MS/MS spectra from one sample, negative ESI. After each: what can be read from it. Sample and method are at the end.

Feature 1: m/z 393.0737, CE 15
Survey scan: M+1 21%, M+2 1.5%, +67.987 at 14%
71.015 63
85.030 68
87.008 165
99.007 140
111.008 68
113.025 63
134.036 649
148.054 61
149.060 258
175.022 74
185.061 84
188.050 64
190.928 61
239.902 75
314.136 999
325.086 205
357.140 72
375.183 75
Unassigned. RT = 3.9 min

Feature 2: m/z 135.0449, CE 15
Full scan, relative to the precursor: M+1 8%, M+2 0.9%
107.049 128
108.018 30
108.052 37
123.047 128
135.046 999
Ion formula probably C8H7O2-. May be an in-source fragment. RT = 3.6 min

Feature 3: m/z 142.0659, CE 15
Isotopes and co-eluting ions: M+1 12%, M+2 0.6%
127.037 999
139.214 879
Ion formula probably C10H8N-. A better scan would help confirm this. Much of the strong signal is not assigned to this ion. RT = 3.8 min

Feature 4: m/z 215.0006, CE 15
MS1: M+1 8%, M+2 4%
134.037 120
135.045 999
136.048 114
C8H7O5S-; most likely C8H8O5S as [M-H]-. No structure assigned. A better scan would help confirm this. Estimated probability 0.93. RT = 3.6 min.
Ranked candidates for C8H8O5S [M-H]-: 0.19 (5-ethenyl-2-hydroxyphenyl)oxidanesulfonic acid, C=Cc1ccc(O)c(OS(=O)(=O)O)c1 | 0.04 (4-ethenyl-2-hydroxyphenyl) hydrogen sulfate, C=Cc1ccc(OS(=O)(=O)O)c(O)c1 (in silico) | 0.77 not listed
Peak assignments: 135.045 = C8H7O2- (loss of SO3)

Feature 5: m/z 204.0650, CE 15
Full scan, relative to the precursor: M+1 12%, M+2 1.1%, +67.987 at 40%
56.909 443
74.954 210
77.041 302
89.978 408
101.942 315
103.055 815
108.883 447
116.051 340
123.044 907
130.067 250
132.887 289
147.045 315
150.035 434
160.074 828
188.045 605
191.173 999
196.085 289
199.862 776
Composition C11H10NO3-; not identified further. A better scan would help confirm this. Much of the strong signal is not assigned to this ion. RT = 4.0 min

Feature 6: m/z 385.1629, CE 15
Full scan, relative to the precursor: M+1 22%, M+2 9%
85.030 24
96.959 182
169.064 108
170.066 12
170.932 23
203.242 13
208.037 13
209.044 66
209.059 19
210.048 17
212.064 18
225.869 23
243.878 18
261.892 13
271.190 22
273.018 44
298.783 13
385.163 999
No annotation. RT = 3.9 min

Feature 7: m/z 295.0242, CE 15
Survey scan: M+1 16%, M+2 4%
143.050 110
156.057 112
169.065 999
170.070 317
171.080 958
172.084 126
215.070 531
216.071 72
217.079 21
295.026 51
Ion formula probably C11H12NaO6S-. Another ion of the same compound would help confirm this. Estimated probability 0.63. RT = 3.9 min.
Peak assignments: 295.026 = C11H12NaO6S- precursor | 215.070 = C11H12NaO3- (loss of SO3) | 171.080 = C10H12NaO- | 169.065 = C10H10NaO- | 143.050 = C10H7O-

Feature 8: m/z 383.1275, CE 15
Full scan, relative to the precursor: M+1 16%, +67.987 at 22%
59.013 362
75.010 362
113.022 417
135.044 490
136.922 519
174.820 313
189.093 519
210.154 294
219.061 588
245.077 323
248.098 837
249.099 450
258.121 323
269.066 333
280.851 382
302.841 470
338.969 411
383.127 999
Unknown. RT = 3.6 min

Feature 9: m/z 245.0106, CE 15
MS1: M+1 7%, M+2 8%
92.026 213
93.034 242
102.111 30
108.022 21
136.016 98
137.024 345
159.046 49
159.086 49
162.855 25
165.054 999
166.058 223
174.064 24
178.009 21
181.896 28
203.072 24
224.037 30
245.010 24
C9H9O6S-; most likely C9H10O6S as [M-H]-. No structure assigned. A better scan would help confirm this. Estimated probability 0.91. RT = 4.3 min.
Ranked candidates for C9H10O6S [M-H]-: 0.46 ethyl 4-hydroxybenzoate sulfate, CCOC(=O)c1ccc(OS(=O)(=O)O)cc1 | 0.54 not listed
Peak assignments: 245.010 = C9H9O6S- precursor | 165.054 = C9H9O3- (loss of SO3) | 137.024 = C7H5O3- | 93.034 = C6H5O-

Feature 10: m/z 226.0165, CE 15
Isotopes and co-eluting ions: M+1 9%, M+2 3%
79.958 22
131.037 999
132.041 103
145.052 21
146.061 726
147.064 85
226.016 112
Reads as calcium adduct ion (CaC11H8NO2-). Estimated probability 0.77. RT = 3.7 min

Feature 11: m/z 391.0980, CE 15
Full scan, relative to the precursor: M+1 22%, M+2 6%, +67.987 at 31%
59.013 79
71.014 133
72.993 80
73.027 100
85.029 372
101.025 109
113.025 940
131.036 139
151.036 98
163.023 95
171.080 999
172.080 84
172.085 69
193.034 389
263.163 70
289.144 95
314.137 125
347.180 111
Tentative formulas, best first: C18H19N2O6S- (score 0.11, explains 77%). RT = 4.1 min

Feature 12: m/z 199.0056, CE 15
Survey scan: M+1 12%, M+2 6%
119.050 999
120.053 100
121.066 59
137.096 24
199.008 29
C8H7O4S-; most likely C8H8O4S as [M-H]-. No structure assigned. Estimated probability 0.80. RT = 4.0 min.
Ranked candidates for C8H8O4S [M-H]-: 0.21 4-vinylphenol sulfate, C=Cc1ccc(OS(=O)(=O)O)cc1 | 0.79 not listed
Peak assignments: 199.008 = C8H7O4S- precursor | 119.050 = C8H7O- (loss of SO3)

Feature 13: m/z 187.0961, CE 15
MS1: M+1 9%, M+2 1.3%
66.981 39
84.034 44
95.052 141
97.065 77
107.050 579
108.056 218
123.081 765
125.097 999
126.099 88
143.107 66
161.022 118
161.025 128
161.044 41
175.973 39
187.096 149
C9H15O4-; most likely C9H16O4 as [M-H]-. No structure assigned. A better scan would help confirm this. Estimated probability 0.89. RT = 4.4 min.
Ranked candidates for C9H16O4 [M-H]-: 0.26 Azelaic acid, O=C(O)CCCCCCCC(=O)O | 0.74 not listed
Peak assignments: 187.096 = C9H15O4- precursor | 143.107 = C8H15O2- (loss of CO2) | 125.097 = C8H13O- (loss of CH2O3) | 123.081 = C8H11O- (loss of CH2O2 + H2O) | 107.050 = C7H7O- (loss of C2H8O3) | 97.065 = C6H9O- (loss of C3H6O3) | 95.052 = C6H7O- (loss of C3H8O3)

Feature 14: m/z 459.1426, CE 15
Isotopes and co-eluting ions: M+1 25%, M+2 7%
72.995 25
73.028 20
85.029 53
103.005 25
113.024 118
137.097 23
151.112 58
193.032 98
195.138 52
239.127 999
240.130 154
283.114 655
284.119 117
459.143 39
Unassigned. RT = 3.9 min

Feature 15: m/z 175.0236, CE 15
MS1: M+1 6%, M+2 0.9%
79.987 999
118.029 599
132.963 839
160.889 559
Ion formula probably C6H7O6-. May be an in-source fragment. Much of the strong signal is not assigned to this ion. RT = 3.9 min

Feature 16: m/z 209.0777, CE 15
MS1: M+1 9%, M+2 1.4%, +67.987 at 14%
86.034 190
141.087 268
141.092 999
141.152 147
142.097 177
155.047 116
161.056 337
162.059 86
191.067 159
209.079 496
Composition C9H14NaO4-; not identified further. Another ion of the same compound would help confirm this. RT = 4.4 min

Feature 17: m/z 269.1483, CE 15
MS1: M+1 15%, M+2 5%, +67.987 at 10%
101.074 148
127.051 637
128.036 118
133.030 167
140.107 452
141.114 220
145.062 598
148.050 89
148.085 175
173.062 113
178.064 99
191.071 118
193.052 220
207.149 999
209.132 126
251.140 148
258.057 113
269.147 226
C13H21N2O4-; most likely C13H22N2O4 as [M-H]-. No structure assigned. Likely class: Carboxylic acids and derivatives. A better scan would help confirm this. Estimated probability 0.90. RT = 3.7 min.
Peak assignments: 251.140 = C13H19N2O3- (loss of H2O) | 207.149 = C12H19N2O- (loss of CH2O3) | 191.071 = C11H11O3- (loss of C2H10N2O) | 173.062 = C11H9O2- (loss of C2H12N2O2) | 145.062 = C5H9N2O3- | 140.107 = C8H14NO- | 133.030 = C8H5O2- | 128.036 = C5H6NO3- | 127.051 = C5H7N2O2-

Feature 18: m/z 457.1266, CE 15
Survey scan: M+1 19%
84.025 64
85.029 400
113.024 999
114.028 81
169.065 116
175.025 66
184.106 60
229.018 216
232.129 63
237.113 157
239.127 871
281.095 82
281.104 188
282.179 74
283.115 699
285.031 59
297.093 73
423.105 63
Unknown. RT = 4.0 min

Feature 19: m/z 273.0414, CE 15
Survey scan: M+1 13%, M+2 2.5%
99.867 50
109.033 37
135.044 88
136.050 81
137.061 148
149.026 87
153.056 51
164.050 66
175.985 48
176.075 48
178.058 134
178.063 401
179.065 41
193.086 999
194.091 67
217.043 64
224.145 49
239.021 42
Ion formula probably C11H13O6S-. A better scan would help confirm this. Estimated probability 0.82. RT = 4.1 min.
Peak assignments: 193.086 = C11H13O3- (loss of SO3) | 153.056 = C8H9O3- | 149.026 = C8H5O3- | 137.061 = C8H9O2- | 135.044 = C8H7O2-

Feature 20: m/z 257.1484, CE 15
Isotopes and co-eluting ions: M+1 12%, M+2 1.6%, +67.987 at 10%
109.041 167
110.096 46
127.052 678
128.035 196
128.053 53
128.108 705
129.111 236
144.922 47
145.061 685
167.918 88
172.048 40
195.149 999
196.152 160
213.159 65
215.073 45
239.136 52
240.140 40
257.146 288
Ion formula probably C12H21N2O4-. This spectrum alone may not be enough to confirm it. RT = 3.7 min

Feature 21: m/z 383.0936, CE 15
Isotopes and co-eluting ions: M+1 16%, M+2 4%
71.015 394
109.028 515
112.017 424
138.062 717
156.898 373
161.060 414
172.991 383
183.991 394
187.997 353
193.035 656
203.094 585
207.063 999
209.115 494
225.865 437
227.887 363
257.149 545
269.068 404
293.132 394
Mass differences fit C6H8O6 to 207.063. RT = 3.7 min

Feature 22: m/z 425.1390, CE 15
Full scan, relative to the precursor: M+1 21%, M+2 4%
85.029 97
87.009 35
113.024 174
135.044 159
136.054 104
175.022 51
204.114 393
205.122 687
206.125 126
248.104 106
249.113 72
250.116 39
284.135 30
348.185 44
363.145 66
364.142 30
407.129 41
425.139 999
Tentative formulas, best first: C19H25N2O7S- (score 0.58, explains 88%). If right, neutral C19H26N2O7S, [M-H]-. If C19H25N2O7S-: assigned ions: 407.129 C19H23N2O6S-, 364.142 C18H22NO7-, 363.145 C19H23O7-, 249.113 C14H17O4-, 205.122 C13H17O2-, 175.022 C10H7OS-, 135.044 C8H7O2-, 113.024 C5H5O3-, 87.009 C3H3O3-, 85.029 C4H5O2-. RT = 4.1 min

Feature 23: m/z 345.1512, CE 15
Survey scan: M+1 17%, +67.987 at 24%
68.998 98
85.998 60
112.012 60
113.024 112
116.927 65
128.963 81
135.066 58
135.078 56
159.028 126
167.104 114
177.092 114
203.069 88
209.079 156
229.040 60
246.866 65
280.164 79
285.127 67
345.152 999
Unknown. RT = 4.2 min

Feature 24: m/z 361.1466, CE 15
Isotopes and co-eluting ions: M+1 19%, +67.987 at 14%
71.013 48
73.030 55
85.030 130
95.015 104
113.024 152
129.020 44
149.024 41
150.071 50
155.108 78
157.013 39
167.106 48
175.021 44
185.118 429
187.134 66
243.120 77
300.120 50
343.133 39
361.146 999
Not annotated. RT = 3.6 min

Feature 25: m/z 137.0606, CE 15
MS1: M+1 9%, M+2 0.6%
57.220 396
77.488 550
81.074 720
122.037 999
Ion formula probably C8H9O2-. May be an in-source fragment. Much of the strong signal is not assigned to this ion. RT = 4.1 min

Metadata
MS platform: Waters SYNAPT G2-S
